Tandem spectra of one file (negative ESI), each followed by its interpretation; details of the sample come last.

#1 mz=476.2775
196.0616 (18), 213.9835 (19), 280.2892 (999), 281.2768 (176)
Tentative composition C23H43NO7P-. This scan alone may not settle the call. It comes off at 79.6 min. CE 35.

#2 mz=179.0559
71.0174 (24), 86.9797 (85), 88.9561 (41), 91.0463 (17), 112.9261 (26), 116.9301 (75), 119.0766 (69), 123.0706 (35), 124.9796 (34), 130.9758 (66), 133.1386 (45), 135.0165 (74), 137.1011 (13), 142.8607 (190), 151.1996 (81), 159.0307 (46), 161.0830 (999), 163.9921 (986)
Tentative composition C6H11O6-. Some main peaks are unassigned, so the spectrum may be mixed. The spectrum may be mixed. It comes off at 79.7 min. CE 35.

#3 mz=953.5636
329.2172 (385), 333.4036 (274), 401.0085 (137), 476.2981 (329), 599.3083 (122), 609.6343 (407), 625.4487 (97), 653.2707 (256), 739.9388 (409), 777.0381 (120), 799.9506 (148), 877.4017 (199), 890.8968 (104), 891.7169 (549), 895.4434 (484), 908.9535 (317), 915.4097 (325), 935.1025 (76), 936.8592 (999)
Tentative composition C46H87N2O14P2-. Another ion of the same compound would help confirm this. Some main peaks are unassigned, so the spectrum may be mixed. It comes off at 79.7 min. CE 35.

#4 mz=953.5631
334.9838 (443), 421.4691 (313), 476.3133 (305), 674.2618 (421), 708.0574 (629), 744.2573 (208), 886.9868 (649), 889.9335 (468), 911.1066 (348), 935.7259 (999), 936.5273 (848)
Tentative composition C46H87N2O14P2-. Another ion of the same compound would help confirm this. Some main peaks are unassigned, so the spectrum may be mixed. It comes off at 79.7 min. CE 35.

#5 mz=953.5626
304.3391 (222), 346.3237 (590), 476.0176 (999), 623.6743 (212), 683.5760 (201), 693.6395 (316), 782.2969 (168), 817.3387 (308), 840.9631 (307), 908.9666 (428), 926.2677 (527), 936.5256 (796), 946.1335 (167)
Tentative composition C46H87N2O14P2-. Another ion of the same compound would help confirm this. It comes off at 79.8 min. CE 35.

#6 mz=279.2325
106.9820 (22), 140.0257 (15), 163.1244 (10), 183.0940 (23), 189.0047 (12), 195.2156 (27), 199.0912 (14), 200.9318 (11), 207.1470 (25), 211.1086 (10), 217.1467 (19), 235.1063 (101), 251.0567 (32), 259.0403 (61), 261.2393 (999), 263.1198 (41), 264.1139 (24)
Tentative composition C18H31O2-. This scan alone may not settle the call. Some main peaks are unassigned, so the spectrum may be mixed. It comes off at 79.8 min. CE 35.

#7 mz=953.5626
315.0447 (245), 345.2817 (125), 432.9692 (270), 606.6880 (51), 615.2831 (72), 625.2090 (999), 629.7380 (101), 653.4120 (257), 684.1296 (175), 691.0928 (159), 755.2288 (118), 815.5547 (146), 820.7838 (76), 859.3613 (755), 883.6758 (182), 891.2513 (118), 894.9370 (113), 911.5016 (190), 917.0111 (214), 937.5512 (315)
Tentative composition C46H87N2O14P2-. Another ion of the same compound would help confirm this. It comes off at 79.8 min. CE 35.

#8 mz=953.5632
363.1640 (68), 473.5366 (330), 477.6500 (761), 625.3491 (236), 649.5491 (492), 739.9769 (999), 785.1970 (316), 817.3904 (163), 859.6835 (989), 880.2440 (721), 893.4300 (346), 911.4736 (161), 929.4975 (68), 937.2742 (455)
Tentative composition C46H87N2O14P2-. Another ion of the same compound would help confirm this. Some main peaks are unassigned, so the spectrum may be mixed. It comes off at 79.8 min. CE 35.

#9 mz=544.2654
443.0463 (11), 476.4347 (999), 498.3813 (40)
Tentative composition C24H44NNaO9P-. Another ion of the same compound would help confirm this. Some main peaks are unassigned, so the spectrum may be mixed. It comes off at 79.9 min. CE 35.

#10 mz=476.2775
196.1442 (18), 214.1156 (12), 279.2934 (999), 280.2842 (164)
Likely the lipid LPE 18:2 (C23H44NO7P, [M-H]-). This scan alone may not settle the call. (p = 0.70). It comes off at 80.1 min. CE 35.

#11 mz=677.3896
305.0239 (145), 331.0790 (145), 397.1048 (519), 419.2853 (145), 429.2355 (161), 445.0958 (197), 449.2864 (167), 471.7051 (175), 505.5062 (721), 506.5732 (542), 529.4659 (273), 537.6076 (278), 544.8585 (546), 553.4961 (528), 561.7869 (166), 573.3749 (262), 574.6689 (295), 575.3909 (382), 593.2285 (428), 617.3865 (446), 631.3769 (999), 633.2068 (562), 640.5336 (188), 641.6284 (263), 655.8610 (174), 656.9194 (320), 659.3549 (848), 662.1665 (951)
Tentative composition C37H57O11-. Some main peaks are unassigned, so the spectrum may be mixed. It comes off at 80.2 min. CE 35.

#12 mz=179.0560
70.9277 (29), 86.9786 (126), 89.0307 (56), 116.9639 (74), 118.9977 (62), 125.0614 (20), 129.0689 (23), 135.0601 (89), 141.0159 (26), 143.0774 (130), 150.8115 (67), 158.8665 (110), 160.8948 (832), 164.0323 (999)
Composition C6H11O6-; not identified further. Some main peaks are unassigned, so the spectrum may be mixed. It comes off at 80.9 min. CE 35.

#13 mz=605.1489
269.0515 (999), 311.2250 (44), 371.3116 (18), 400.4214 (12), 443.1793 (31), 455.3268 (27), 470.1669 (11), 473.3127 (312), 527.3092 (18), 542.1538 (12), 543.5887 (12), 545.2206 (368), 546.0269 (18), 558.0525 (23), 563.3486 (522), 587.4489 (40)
Tentative composition C28H29O15-. This scan alone may not settle the call. Some main peaks are unassigned, so the spectrum may be mixed. It comes off at 81.1 min. CE 35.

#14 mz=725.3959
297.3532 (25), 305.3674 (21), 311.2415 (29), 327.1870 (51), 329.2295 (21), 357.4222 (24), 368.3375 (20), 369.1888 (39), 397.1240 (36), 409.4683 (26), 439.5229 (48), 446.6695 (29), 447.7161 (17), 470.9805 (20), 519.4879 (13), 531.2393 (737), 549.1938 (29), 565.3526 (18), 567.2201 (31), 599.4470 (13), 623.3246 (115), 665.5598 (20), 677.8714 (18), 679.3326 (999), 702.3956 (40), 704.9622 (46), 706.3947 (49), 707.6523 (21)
Tentative formulas, best first: C45H55F2N2O2S- (score 0.11, explains 70%). It comes off at 81.2 min. CE 35.

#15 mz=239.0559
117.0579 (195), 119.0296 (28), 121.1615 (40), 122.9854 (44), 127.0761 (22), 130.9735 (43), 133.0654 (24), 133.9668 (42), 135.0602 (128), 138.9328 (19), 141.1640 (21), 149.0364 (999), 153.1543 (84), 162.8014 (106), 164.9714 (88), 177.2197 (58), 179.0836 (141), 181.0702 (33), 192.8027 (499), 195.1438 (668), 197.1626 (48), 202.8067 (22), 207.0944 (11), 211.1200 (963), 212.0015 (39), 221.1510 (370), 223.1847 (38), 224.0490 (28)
Tentative composition C11H11O6-. Some main peaks are unassigned, so the spectrum may be mixed. It comes off at 81.2 min. CE 35.

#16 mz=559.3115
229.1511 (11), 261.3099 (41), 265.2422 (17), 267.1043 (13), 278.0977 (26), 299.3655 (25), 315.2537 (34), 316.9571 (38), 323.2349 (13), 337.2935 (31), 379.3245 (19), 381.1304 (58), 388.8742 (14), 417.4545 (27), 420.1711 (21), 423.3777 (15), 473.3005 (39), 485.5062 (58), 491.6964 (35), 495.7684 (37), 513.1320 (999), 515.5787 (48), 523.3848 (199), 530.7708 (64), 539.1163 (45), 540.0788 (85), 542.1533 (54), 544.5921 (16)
Tentative composition C28H47O11-. This scan alone may not settle the call. Some main peaks are unassigned, so the spectrum may be mixed. It comes off at 81.4 min. CE 35.

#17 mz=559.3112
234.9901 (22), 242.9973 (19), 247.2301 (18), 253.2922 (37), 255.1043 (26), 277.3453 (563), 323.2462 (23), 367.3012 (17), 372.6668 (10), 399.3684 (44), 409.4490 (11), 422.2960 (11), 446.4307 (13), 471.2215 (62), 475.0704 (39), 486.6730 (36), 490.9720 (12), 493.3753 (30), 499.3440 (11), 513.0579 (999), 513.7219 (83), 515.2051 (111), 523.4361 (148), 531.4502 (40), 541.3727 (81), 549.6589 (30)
Tentative composition C28H47O11-. This scan alone may not settle the call. Some main peaks are unassigned, so the spectrum may be mixed. It comes off at 81.4 min. CE 35.

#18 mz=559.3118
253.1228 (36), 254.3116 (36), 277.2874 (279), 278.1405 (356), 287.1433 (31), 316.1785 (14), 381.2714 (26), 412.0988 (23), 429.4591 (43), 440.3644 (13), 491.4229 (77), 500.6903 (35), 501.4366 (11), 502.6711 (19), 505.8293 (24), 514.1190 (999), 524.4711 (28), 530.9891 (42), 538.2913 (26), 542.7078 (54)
Tentative composition C28H47O11-. This scan alone may not settle the call. Some main peaks are unassigned, so the spectrum may be mixed. It comes off at 81.5 min. CE 35.

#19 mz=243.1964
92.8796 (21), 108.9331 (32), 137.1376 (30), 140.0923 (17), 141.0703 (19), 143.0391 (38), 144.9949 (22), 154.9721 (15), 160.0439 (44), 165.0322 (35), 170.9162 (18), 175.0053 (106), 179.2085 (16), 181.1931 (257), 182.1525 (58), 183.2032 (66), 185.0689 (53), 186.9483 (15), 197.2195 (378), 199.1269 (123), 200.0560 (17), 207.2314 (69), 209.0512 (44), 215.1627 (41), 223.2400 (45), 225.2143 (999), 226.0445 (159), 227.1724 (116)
Tentative composition C14H27O3-. Some main peaks are unassigned, so the spectrum may be mixed. It comes off at 81.5 min. CE 35.

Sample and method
Listed for the study as a whole: Petroselinum crispum, blank sample
Instrument: LTQ-FT (Thermo Fisher Scientific)
This injection: tissue: shoot; cultivar: Paramount; treatment: cultivation shelf grown; organism: Petroselinum crispum
Data set: LC-MS analysis of parsley
